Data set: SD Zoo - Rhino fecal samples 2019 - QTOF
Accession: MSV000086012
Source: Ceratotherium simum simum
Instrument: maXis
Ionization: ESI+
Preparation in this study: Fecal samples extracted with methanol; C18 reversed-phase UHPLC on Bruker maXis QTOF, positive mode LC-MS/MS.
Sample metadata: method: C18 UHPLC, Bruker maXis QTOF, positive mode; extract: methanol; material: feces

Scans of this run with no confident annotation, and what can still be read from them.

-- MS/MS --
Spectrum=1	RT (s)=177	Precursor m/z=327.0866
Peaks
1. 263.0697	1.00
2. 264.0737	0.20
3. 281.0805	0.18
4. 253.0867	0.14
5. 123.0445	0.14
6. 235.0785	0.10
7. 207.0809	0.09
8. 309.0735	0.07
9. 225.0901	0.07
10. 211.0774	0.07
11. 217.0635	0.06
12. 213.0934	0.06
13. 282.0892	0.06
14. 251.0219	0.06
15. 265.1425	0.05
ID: Likely formula C18H14O6 ([M+H]+, ion C18H15O6+).
Peaks: 207.0809 C15H11O+; 211.0774 C14H11O2+; 213.0934 C14H13O2+; 253.0867 C16H13O3+ loss of C2H2O3; 263.0697 C17H11O3+ loss of CH2O2 + H2O; 281.0805 C17H13O4+ loss of CH2O2

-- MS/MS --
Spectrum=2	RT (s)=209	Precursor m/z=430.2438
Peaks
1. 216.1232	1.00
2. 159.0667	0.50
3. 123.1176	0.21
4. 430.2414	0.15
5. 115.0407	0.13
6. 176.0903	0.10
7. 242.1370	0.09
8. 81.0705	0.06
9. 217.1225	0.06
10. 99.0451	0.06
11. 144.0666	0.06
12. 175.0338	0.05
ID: [M+H]+ of C21H35NO8, probably COC(=O)CCC(=O)OCCN1C(C)(C)CC(OC(=O)CCC(=O)OC)CC1(C)C. Class: Carboxylic acids and derivatives.
Peaks: 81.0705 C6H9+; 99.0451 C5H7O2+; 115.0407 C5H7O3+ (*C(=O)CCC(=O)OC); 123.1176 C9H15+; 144.0666 C6H10NO3+; 159.0667 C7H11O4+ (*CCOC(=O)CCC(=O)OC); 216.1232 C10H18NO4+; 217.1225 C14H17O2+; 430.2414 C21H36NO8+ (precursor)
Ranked candidates for C21H35NO8 [M+H]+: COC(=O)CCC(=O)OCCN1C(C)(C)CC(OC(=O)CCC(=O)OC)CC1(C)C (78%); not listed (22%)

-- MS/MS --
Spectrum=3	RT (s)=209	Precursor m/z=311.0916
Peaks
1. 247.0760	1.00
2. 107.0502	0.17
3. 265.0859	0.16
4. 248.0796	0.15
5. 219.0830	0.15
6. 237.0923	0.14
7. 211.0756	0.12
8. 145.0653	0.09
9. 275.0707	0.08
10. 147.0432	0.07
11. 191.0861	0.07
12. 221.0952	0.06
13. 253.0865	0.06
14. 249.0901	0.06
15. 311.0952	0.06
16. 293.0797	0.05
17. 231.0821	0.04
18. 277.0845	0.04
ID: Likely formula C18H14O5 ([M+H]+, ion C18H15O5+).
Peaks: 107.0502 C7H7O+; 145.0653 C10H9O+; 191.0861 C15H11+; 211.0756 C14H11O2+; 219.0830 C16H11O+ loss of C2H4O4; 231.0821 C17H11O+ loss of CH4O4; 237.0923 C16H13O2+ loss of C2H2O3; 247.0760 C17H11O2+ loss of CH2O2 + H2O; 253.0865 C16H13O3+ loss of C2H2O2; 265.0859 C17H13O3+ loss of CH2O2; 275.0707 C18H11O3+ loss of 2 H2O; 311.0952 C18H15O5+ (precursor)

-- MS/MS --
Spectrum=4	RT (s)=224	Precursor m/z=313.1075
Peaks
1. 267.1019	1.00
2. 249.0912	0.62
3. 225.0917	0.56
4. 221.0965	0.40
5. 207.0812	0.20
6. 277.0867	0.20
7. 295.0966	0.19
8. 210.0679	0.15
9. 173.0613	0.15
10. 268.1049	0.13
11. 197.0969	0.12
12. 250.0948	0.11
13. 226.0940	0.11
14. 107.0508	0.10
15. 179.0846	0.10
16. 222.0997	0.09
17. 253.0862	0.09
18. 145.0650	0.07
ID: Likely formula C18H16O5 ([M+H]+, ion C18H17O5+).
Peaks: 107.0508 C7H7O+; 145.0650 C10H9O+; 173.0613 C11H9O2+; 197.0969 C14H13O+; 207.0812 C15H11O+; 221.0965 C16H13O+ loss of C2H4O4; 225.0917 C15H13O2+ loss of C3H4O3; 249.0912 C17H13O2+ loss of CH2O2 + H2O; 253.0862 C16H13O3+ loss of C2H4O2; 267.1019 C17H15O3+ loss of CH2O2; 277.0867 C18H13O3+ loss of 2 H2O; 295.0966 C18H15O4+ loss of H2O

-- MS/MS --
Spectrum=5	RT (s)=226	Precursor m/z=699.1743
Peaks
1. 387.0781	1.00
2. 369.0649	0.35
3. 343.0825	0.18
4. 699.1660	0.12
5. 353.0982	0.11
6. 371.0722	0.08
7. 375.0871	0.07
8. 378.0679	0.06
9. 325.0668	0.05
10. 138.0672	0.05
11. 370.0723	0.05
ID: Ranked ion formulas (unconfirmed): C30H35O19+ 0.53. If right, neutral C30H34O19, [M+H]+. Assuming C30H35O19+: fragments: 387.0781 C12H19O14+, 375.0871 C22H15O6+, 369.0649 C19H13O8+, 343.0825 C18H15O7+. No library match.

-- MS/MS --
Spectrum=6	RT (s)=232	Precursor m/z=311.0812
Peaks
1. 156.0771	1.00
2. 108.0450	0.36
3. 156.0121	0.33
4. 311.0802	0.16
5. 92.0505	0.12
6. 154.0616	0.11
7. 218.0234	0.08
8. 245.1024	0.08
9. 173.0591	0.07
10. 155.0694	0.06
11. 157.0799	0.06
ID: [M+H]+ of C12H14N4O4S, probably Sulfadimethoxine, COc1cc(NS(=O)(=O)c2ccc(N)cc2)nc(OC)n1. Class: Benzene and substituted derivatives.
Peaks: 92.0505 C6H6N+ (*c1ccc(N)cc1); 108.0450 C6H6NO+; 154.0616 C6H8N3O2+ (*Nc1cc(OC)nc(OC)n1); 156.0121 C6H6NO2S+ (*S(=O)(=O)c1ccc(N)cc1); 156.0771 C6H10N3O2+ (*Nc1cc(OC)nc(OC)n1); 218.0234 C6H8N3O4S+ (*S(=O)(=O)Nc1cc(OC)nc(OC)n1); 311.0802 C12H15N4O4S+ (precursor)
Ranked candidates for C12H14N4O4S [M+H]+: Sulfadimethoxine, COc1cc(NS(=O)(=O)c2ccc(N)cc2)nc(OC)n1 (79%); sulphamoprine, COc1cc(OC)nc(NS(=O)(=O)c2ccc(N)cc2)n1 (9%); Sulfadoxine, COc1ncnc(NS(=O)(=O)c2ccc(N)cc2)c1OC (5%); not listed (7%)

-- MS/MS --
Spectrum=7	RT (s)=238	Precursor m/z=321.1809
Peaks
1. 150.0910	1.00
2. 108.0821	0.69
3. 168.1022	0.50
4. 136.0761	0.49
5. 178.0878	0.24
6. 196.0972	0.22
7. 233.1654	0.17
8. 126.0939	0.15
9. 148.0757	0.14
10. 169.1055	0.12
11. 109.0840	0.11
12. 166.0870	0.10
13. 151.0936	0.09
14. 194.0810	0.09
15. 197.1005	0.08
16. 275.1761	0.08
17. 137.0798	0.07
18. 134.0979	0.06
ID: Likely formula C17H24N2O4 ([M+H]+, ion C17H25N2O4+). A better scan would help confirm this.
Peaks: 108.0821 C7H10N+; 134.0979 C9H12N+; 136.0761 C8H10NO+; 148.0757 C9H10NO+; 150.0910 C9H12NO+; 166.0870 C9H12NO2+; 168.1022 C9H14NO2+; 178.0878 C10H12NO2+; 194.0810 C10H12NO3+; 196.0972 C10H14NO3+; 233.1654 C14H21N2O+ loss of C3H4O3; 275.1761 C16H23N2O2+ loss of CH2O2

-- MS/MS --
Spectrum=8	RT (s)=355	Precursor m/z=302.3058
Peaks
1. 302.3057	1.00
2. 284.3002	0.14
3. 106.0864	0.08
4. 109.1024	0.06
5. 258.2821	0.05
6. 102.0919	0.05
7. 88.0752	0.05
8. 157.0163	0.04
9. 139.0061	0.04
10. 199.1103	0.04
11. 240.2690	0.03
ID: The ion is C18H40NO2+.
Peaks: 109.1024 C8H13+; 240.2690 C16H34N+ loss of C2H6O2; 258.2821 C16H36NO+ loss of C2H4O; 302.3057 C18H40NO2+ (precursor)

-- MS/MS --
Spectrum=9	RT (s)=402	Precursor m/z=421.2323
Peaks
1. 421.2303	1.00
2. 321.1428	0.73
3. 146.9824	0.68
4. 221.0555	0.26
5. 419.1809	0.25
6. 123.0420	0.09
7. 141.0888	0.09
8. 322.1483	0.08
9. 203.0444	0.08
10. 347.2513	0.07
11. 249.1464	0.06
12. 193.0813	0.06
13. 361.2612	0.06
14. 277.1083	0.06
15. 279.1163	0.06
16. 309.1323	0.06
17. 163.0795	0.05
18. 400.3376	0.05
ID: No formula scored well. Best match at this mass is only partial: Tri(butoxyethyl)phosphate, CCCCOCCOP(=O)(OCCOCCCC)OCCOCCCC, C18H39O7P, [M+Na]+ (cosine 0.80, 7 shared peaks).

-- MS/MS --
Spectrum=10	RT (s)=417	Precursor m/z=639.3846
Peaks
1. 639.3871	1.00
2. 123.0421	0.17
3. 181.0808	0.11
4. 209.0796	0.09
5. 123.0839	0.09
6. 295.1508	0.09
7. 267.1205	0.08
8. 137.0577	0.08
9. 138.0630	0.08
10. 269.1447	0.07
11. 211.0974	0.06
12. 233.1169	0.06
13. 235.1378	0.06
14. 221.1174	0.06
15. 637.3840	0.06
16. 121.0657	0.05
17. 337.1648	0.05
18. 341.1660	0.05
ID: Ion formula probably C36H56NaO8+. A better scan would help confirm this.
Peaks: 211.0974 C11H15O4+

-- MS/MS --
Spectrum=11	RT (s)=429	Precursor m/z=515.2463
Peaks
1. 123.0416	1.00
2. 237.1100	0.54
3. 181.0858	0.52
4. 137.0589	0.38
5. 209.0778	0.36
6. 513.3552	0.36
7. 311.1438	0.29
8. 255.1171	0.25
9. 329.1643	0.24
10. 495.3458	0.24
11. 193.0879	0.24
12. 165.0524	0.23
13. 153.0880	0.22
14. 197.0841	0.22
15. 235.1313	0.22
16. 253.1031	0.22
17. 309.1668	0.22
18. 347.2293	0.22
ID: Ion formula probably C21H35N6O9+. This spectrum alone may not be enough to confirm it.
Peaks: 347.2293 C15H31N4O5+

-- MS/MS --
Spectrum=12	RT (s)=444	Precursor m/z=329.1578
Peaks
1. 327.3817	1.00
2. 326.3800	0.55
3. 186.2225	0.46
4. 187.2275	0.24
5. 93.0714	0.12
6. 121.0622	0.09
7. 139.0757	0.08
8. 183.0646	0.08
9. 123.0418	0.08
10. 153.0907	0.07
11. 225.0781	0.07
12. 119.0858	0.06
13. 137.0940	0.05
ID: Small ions: 119.0858 C9H11+, 93.0714 C7H9+. No formula scored well. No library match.

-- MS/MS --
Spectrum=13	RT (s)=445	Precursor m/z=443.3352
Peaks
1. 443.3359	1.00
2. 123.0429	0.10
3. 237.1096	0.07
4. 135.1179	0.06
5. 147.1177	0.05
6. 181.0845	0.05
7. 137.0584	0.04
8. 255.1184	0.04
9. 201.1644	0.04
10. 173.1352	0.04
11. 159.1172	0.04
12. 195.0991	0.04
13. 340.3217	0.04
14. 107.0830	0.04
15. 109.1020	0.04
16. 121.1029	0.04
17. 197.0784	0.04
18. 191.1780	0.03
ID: Small ions: 159.1172 C12H15+, 147.1177 C11H15+, 135.1179 C10H15+, 121.1029 C9H13+, 109.1020 C8H13+. No formula scored well. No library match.

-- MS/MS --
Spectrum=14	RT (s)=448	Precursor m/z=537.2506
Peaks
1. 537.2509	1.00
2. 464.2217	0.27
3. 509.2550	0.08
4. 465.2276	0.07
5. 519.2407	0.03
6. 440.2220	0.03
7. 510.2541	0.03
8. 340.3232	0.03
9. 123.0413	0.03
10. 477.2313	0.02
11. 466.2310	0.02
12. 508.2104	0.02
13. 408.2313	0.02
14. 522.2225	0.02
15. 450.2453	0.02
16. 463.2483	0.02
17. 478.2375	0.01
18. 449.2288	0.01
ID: Likely formula C32H32N4O4 ([M+H]+, ion C32H33N4O4+). Class: Tetrapyrroles and derivatives.
Peaks: 440.2220 C29H30NO3+ loss of C3H3N3O; 450.2453 C31H32NO2+ loss of CHN3O2; 464.2217 C31H30NO3+ loss of CH3N3O; 477.2313 C30H29N4O2+ loss of C2H4O2; 509.2550 C31H33N4O3+ loss of CO; 519.2407 C32H31N4O3+ loss of H2O; 537.2509 C32H33N4O4+ (precursor)
Ranked candidates for C32H32N4O4 [M+H]+: C=Cc1c(C)c2cc3nc(cc4[nH]c(cc5nc(cc1[nH]2)C(C)=C5CC)c(C)c4C(=O)O)C(CCC(=O)O)=C3C (10%); CCC1=C(C)C2=CC3=NC(=CC4=NC(=CC5=NC(=CC1=N2)C(C)=C5)C(C)=C4CCC(=O)O)C(CCC(=O)O)=C3C (6%); not listed (84%)

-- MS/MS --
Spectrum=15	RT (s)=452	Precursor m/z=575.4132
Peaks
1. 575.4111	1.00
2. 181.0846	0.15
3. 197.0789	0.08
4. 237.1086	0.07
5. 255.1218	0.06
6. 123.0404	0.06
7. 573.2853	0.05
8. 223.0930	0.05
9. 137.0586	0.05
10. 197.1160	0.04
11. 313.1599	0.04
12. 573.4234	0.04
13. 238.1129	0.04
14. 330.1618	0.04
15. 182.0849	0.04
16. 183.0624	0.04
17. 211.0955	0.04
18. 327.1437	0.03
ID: No formula scored well. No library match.

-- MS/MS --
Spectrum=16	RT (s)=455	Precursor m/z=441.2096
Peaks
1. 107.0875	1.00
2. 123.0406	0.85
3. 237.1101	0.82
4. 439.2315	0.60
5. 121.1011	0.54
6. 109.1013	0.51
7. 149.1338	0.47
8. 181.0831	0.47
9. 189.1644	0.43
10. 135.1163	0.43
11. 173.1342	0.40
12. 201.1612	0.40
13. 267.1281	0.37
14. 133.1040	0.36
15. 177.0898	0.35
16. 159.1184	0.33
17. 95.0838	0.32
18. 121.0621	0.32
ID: Small ions: 173.1342 C13H17+, 159.1184 C12H15+, 149.1338 C11H17+, 109.1013 C8H13+. No formula scored well. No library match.

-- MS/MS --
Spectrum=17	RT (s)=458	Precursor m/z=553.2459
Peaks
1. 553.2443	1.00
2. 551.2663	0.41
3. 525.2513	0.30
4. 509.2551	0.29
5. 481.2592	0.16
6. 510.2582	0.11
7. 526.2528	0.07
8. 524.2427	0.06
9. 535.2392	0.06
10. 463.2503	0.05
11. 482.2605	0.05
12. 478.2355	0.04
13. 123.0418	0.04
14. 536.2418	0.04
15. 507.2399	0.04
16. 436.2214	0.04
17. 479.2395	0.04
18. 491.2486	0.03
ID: Neutral losses: H2O to 535.2392, CO to 525.2513. No formula scored well. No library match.

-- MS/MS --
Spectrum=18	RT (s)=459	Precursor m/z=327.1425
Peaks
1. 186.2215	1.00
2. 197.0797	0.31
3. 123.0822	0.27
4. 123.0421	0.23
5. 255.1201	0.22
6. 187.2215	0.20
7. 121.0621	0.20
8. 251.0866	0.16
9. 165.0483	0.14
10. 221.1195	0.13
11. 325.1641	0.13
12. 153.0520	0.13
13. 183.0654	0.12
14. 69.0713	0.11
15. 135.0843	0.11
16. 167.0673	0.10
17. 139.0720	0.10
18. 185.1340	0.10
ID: Small ions: 123.0822 C8H11O+, 69.0713 C5H9+. No formula scored well. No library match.

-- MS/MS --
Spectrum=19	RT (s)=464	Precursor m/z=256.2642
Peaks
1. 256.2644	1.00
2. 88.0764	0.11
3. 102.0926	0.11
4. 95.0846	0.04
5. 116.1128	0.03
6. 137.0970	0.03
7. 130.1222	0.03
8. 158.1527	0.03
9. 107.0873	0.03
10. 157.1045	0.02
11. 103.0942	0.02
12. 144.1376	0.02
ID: [M+H]+ of C16H33NO; a weak lead is Palmitamide, CCCCCCCCCCCCCCCC(N)=O or something close to it. Class: Fatty Acyls. A better scan would help confirm this.
Peaks: 88.0764 C4H10NO+; 102.0926 C5H12NO+; 107.0873 C8H11+; 130.1222 C7H16NO+; 256.2644 C16H34NO+ (precursor)
Ranked candidates for C16H33NO [M+H]+: Palmitamide, CCCCCCCCCCCCCCCC(N)=O (59%); not listed (41%)

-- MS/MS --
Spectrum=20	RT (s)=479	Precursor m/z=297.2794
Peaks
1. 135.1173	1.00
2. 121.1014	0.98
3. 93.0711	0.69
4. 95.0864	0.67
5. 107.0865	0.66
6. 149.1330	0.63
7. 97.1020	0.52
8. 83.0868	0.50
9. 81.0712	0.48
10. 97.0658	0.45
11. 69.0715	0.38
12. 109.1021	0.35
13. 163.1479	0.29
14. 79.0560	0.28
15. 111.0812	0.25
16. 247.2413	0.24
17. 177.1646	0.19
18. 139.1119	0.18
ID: A weak lead: FA 18:1 methyl ester, C19H36O2, [M+H]+.
Peaks: 69.0715 C5H9+; 81.0712 C6H9+; 83.0868 C6H11+; 93.0711 C7H9+; 95.0864 C7H11+; 97.0658 C6H9O+; 97.1020 C7H13+; 107.0865 C8H11+; 109.1021 C8H13+; 111.0812 C7H11O+; 121.1014 C9H13+; 135.1173 C10H15+; 139.1119 C9H15O+; 149.1330 C11H17+; 163.1479 C12H19+; 247.2413 C18H31+ loss of CH6O2

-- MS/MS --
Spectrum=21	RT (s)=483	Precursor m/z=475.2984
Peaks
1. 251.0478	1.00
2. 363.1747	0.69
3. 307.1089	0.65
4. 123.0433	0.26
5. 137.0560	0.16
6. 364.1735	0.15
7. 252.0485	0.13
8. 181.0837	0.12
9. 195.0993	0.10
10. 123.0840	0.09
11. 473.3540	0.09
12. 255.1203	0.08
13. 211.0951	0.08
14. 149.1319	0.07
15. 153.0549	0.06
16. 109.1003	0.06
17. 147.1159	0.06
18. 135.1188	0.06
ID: Likely formula C28H43O4P ([M+H]+, ion C28H44O4P+). Class: Organic phosphoric acids and derivatives.
Peaks: 135.1188 C10H15+; 149.1319 C11H17+; 251.0478 C12H12O4P+; 307.1089 C16H20O4P+; 363.1747 C20H28O4P+
Ranked candidates for C28H43O4P [M+H]+: CC(C)(C)CC(C)(C)c1ccc(OP(=O)(O)Oc2ccc(C(C)(C)CC(C)(C)C)cc2)cc1 (28%); bis(4-tert-butylphenyl) 2-ethylhexyl phosphate, CCCCC(CC)COP(=O)(Oc1ccc(C(C)(C)C)cc1)Oc1ccc(C(C)(C)C)cc1 (20%); bis(2,4-ditert-butylphenyl) hydrogen phosphate, CC(C)(C)c1ccc(OP(=O)(O)Oc2ccc(C(C)(C)C)cc2C(C)(C)C)c(C(C)(C)C)c1 (4%); not listed (48%)

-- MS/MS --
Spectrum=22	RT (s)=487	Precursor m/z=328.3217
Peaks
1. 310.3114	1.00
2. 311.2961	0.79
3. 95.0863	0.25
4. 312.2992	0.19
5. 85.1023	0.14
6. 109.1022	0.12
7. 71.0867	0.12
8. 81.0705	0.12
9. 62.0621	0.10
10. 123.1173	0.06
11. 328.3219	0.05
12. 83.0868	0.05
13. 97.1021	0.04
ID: [M+H]+ of C20H41NO2; a weak lead is NAE 18:0, CCCCCCCCCCCCCCCCCC(=O)NCCO or something close to it.
Peaks: 71.0867 C5H11+; 81.0705 C6H9+; 83.0868 C6H11+; 85.1023 C6H13+; 95.0863 C7H11+; 97.1021 C7H13+; 109.1022 C8H13+; 123.1173 C9H15+; 310.3114 C20H40NO+ loss of H2O; 311.2961 C20H39O2+ loss of NH3; 328.3219 C20H42NO2+ (precursor)
Ranked candidates for C20H41NO2 [M+H]+: NAE 18:0, CCCCCCCCCCCCCCCCCC(=O)NCCO (37%); not listed (63%)

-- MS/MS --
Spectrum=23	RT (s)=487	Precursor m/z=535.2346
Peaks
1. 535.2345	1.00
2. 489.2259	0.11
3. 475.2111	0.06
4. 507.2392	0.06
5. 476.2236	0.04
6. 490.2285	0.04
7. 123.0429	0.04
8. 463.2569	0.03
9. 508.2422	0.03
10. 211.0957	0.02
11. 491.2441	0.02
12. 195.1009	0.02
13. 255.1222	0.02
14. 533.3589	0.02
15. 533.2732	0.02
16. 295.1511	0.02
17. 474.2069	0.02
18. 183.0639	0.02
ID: Neutral losses: CO to 507.2392, CO2 to 491.2441. No formula scored well. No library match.

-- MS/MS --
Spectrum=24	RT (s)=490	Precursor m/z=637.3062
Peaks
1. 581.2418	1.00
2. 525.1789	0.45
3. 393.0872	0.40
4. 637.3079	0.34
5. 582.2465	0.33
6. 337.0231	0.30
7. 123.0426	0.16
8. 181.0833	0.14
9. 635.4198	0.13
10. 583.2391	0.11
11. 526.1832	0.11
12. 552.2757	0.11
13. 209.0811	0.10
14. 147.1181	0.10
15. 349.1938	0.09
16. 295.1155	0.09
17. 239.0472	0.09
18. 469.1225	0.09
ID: Ion formula probably C33H51O8P2+.
Peaks: 147.1181 C11H15+; 295.1155 C22H15O+; 393.0872 C15H23O8P2+; 469.1225 C21H27O8P2+; 525.1789 C25H35O8P2+; 581.2418 C29H43O8P2+ loss of C4H8; 637.3079 C33H51O8P2+ (precursor)
Ranked candidates for C33H50O8P2 [M+H]+: CC(C)(C)c1ccc(OP2(=O)OCC3(CO2)COP(=O)(Oc2ccc(C(C)(C)C)cc2C(C)(C)C)OC3)c(C(C)(C)C)c1 (47%); not listed (53%)

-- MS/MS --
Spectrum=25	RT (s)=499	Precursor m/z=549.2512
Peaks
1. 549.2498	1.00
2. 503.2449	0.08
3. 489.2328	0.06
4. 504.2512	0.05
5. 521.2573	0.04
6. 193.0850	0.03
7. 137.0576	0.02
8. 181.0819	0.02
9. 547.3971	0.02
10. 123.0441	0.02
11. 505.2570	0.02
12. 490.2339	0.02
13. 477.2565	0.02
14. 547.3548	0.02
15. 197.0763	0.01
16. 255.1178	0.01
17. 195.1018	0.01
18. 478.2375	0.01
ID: Neutral losses: CO to 521.2573, CH2O2 to 503.2449, C2H4O2 to 489.2328. No formula scored well. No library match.
